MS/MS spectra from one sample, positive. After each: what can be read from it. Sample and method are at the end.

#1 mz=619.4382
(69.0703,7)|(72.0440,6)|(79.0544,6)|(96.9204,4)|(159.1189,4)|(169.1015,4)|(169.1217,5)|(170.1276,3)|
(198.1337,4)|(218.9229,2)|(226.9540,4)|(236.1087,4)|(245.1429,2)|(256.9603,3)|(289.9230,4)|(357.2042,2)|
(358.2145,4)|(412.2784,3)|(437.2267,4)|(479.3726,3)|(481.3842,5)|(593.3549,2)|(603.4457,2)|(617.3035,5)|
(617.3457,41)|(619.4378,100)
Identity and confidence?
Low-mass fragments fit 169.1015 C13H13+, 79.0544 C6H7+, 72.0440 C3H6NO+, 69.0703 C5H9+. RT 18.8 min.

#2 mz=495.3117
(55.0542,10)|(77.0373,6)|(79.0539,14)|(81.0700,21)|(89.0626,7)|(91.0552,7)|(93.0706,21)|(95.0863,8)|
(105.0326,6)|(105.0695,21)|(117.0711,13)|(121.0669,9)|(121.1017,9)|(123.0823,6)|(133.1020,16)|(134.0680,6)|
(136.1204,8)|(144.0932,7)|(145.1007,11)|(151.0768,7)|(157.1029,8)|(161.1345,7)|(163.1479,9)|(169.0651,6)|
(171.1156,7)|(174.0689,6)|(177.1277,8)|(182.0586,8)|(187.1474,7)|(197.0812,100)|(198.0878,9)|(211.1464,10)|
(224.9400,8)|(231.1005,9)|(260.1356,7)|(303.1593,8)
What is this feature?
Low-mass fragments fit 163.1479 C12H19+, 145.1007 C11H13+, 133.1020 C10H13+, 121.1017 C9H13+, 105.0695 C8H9+, 95.0863 C7H11+, 93.0706 C7H9+, 81.0700 C6H9+, 79.0539 C6H7+, 55.0542 C4H7+. RT 18.8 min.

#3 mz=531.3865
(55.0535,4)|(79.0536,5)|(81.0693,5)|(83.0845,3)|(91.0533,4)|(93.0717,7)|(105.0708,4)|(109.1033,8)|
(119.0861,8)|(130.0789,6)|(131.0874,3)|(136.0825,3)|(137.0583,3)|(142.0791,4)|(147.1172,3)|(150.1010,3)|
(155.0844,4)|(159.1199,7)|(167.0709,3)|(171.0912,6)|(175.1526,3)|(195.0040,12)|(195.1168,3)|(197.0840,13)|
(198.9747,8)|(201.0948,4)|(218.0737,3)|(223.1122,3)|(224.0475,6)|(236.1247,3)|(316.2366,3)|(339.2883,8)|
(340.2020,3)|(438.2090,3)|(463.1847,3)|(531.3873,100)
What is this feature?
Low-mass fragments fit 171.0912 C11H11N2+, 167.0709 C9H11O3+, 147.1172 C11H15+, 119.0861 C9H11+, 81.0693 C6H9+. RT 18.8 min.

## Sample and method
Species: Pseudomonas aeruginosa
MS platform: timsTOF Pro
Medium: LB medium
Method: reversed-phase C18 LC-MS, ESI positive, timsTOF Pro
Time: grown to OD600 about 2
Extract: methanol
Strain: isolate F2059
Material: bacterial cell pellet
Study: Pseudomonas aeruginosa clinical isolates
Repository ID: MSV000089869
